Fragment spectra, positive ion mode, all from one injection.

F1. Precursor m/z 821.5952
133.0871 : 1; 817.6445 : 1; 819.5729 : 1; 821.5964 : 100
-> Ion formula probably C42H86NaO13+. This ion alone may not settle the call. It comes off at 489 s.

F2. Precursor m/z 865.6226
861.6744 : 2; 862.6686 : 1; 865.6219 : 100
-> Ion formula probably C44H90NaO14+. This ion alone may not settle the call. It comes off at 490 s.

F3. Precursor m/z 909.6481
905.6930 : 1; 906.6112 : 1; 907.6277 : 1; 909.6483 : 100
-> Ion formula probably C46H94NaO15+. This ion alone may not settle the call. It comes off at 490 s.

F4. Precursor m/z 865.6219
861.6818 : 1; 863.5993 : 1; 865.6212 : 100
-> Ion formula probably C44H90NaO14+. This ion alone may not settle the call. It comes off at 491 s.

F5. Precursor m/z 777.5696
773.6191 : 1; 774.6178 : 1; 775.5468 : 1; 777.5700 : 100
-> Ion formula probably C40H82NaO12+. This ion alone may not settle the call. It comes off at 491 s.

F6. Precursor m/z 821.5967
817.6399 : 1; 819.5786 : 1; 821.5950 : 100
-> Ion formula probably C42H86NaO13+. This ion alone may not settle the call. It comes off at 492 s.

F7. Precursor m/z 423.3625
95.0829 : 17; 107.0846 : 8 [C8H11+]; 109.1017 : 12 [C8H13+]; 121.1000 : 11; 123.1180 : 8; 133.1019 : 18; 135.1169 : 12 [C10H15+]; 137.1323 : 10 [C10H17+];
149.1324 : 14 [C11H17+]; 161.1320 : 9 [C12H17+]; 175.1479 : 11 [C13H19+]; 177.1630 : 7 [C13H21+]; 187.1488 : 7 [C14H19+]; 189.1632 : 8 [C14H21+]; 201.1634 : 10 [C15H21+]; 203.1417 : 7 [C14H19O+];
203.1781 : 11 [C15H23+]; 205.1614 : 12; 205.1947 : 10 [C15H25+]; 217.1956 : 12 [C16H25+]; 219.1755 : 35; 259.2049 : 7 [C18H27O+]; 285.2195 : 7 [C20H29O+]; 313.2585 : 8;
327.2678 : 61 [C23H35O+]; 328.2674 : 7; 339.2702 : 20; 423.3636 : 100 [C30H47O+ precursor]
-> Ion C30H47O+, likely [M+H]+ of C30H46O; structure open. It comes off at 492 s.

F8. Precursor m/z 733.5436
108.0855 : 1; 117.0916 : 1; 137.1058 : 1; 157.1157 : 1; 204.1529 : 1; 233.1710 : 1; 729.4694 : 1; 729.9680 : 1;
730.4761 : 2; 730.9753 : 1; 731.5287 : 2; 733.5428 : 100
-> Ion formula probably C38H78NaO11+. This ion alone may not settle the call. It comes off at 492 s.

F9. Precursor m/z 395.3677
81.0703 : 6 [C6H9+]; 85.1015 : 2 [C6H13+]; 93.0702 : 2 [C7H9+]; 95.0846 : 3 [C7H11+]; 97.1018 : 2 [C7H13+]; 105.0700 : 2 [C8H9+]; 107.0848 : 2 [C8H11+]; 109.0996 : 2;
111.1165 : 2 [C8H15+]; 119.0864 : 2; 131.0851 : 3 [C10H11+]; 133.1010 : 6; 135.1168 : 2 [C10H15+]; 145.1012 : 13 [C11H13+]; 147.1155 : 4; 157.1037 : 2;
159.1168 : 9 [C12H15+]; 161.1321 : 2 [C12H17+]; 173.1316 : 3 [C13H17+]; 185.1326 : 2 [C14H17+]; 187.1494 : 2; 199.1482 : 2 [C15H19+]; 213.1654 : 2; 241.1951 : 2 [C18H25+];
255.2109 : 3 [C19H27+]; 275.2735 : 3 [C20H35+]; 289.2883 : 2 [C21H37+]; 395.3676 : 100 [C29H47+ precursor]
-> Ion formula probably C29H47+. Class: Steroids and steroid derivatives. It comes off at 493 s.
Ranked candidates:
- Ikshusterol, CCC(CCC(C)C1CCC2C3C(O)C=C4CC(O)CCC4(C)C3CCC12C)C(C)C as [M+H-2H2O]+: 0.19
- Stigmast-4-ene-3,6-diol, CCC(CCC(C)C1CCC2C3CC(O)C4=CC(O)CCC4(C)C3CCC12C)C(C)C as [M+H-2H2O]+: 0.04
- CCC(CCC(C)C1CCC2C3C=CC4=CC=CCC4(C)C3CCC12C)C(C)C as [M+H]+: 0.04
- other: 0.73

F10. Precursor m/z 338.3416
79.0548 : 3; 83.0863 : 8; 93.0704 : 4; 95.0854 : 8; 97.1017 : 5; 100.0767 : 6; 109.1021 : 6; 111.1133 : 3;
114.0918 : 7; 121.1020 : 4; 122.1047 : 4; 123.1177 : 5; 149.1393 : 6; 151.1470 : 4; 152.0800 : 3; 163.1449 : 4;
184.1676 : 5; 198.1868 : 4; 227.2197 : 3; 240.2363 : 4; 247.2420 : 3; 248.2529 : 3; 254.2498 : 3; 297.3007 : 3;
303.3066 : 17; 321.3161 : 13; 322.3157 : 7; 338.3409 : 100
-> Composition C22H44NO+; not identified further. It comes off at 494 s.

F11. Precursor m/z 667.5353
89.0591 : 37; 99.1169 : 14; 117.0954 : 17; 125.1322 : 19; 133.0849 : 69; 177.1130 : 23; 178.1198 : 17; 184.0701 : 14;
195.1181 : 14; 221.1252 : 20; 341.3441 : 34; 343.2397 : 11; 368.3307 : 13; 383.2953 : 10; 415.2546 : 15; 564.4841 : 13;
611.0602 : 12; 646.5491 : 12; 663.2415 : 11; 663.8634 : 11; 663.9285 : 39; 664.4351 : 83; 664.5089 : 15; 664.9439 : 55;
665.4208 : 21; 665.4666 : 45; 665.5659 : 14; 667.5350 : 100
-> Ion formula probably C36H75O10+. It comes off at 495 s.

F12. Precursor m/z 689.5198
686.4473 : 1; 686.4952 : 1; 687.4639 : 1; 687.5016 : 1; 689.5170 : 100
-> Ion formula probably C36H74NaO10+. This ion alone may not settle the call. It comes off at 497 s.

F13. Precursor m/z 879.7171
115.0805 : 8; 129.0690 : 10 [C10H9+]; 197.1320 : 9 [C15H17+]; 227.1161 : 8; 251.1652 : 8; 288.1608 : 9; 295.1239 : 10; 302.7067 : 10;
345.2071 : 10; 367.2254 : 9; 392.3089 : 10; 419.3185 : 8; 423.3581 : 8 [C28H48NaO+]; 451.3530 : 100 [C29H48NaO2+]; 452.3617 : 24 [C29H49NaO2+•]; 453.3660 : 17;
520.4180 : 8; 540.6686 : 10; 592.9021 : 8; 609.0043 : 8; 708.1939 : 8; 796.5317 : 10; 844.5509 : 9; 849.0805 : 9;
875.6057 : 31; 876.5472 : 9; 876.6044 : 21; 877.6031 : 23
-> Ion formula probably C58H96NaO4+. A better scan would help confirm this. It comes off at 504 s.

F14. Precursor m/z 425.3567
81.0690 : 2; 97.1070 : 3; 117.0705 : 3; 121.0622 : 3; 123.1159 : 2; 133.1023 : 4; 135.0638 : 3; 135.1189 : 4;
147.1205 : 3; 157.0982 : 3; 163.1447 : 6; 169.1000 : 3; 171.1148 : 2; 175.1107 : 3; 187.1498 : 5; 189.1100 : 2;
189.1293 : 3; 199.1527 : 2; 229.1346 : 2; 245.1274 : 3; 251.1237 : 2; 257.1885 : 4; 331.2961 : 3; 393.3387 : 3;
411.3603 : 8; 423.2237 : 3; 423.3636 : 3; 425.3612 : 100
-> By mass alone: 123.1159 C9H15+, 81.0690 C6H9+. Formula: undetermined. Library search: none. It comes off at 506 s.

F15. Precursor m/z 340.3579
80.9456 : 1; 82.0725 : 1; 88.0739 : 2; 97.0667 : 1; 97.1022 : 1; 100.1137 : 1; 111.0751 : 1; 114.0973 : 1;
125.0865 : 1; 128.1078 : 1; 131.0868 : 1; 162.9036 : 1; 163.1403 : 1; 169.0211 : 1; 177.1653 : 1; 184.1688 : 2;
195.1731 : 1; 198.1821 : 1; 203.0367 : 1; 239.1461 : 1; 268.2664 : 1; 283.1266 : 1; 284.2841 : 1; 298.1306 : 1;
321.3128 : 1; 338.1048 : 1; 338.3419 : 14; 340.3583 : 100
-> Composition C22H46NO+; not identified further. A better scan would help confirm this. It comes off at 507 s.

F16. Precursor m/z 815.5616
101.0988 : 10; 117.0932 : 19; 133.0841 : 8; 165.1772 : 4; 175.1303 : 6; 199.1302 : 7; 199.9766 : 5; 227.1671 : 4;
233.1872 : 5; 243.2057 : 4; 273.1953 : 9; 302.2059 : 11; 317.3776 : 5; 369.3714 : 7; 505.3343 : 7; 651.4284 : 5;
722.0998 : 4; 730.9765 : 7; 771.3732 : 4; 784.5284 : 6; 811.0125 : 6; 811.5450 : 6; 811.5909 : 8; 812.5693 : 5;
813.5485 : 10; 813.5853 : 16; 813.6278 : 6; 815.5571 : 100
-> Ion formula probably C42H82NNaO10P+. What was isolated is the M+1 isotope of that ion. It comes off at 508 s.

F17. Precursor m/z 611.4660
99.0811 : 3; 117.0906 : 3; 205.1990 : 3; 405.3488 : 4; 423.3633 : 100 [C30H47O+]; 424.3631 : 24; 425.3712 : 12; 609.3758 : 6;
609.4407 : 3; 611.4667 : 7 [C39H63O5+ precursor]
-> Ion C39H63O5+, likely [M+H]+ of C39H62O5; structure open. Class: Prenol lipids. A better scan would help confirm this. It comes off at 512 s.

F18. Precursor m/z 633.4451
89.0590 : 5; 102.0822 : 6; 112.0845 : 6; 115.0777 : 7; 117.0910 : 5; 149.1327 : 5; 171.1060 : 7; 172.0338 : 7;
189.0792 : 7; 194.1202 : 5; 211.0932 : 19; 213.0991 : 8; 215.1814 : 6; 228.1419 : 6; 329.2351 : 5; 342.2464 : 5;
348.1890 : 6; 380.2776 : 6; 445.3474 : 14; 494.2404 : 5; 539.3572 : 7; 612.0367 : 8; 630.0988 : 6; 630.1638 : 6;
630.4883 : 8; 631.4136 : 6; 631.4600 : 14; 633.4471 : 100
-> Ion formula probably C39H62NaO5+. This ion alone may not settle the call. It comes off at 513 s.

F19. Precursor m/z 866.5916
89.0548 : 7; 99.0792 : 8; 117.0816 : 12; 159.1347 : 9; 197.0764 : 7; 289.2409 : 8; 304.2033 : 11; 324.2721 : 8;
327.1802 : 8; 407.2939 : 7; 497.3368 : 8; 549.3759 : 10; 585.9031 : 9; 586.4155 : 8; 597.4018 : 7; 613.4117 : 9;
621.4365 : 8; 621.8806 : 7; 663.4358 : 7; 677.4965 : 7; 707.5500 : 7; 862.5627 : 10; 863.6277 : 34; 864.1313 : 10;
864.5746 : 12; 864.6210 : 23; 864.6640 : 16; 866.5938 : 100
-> Ion formula probably C48H85NO10P+. A better scan would help confirm this. It comes off at 514 s.
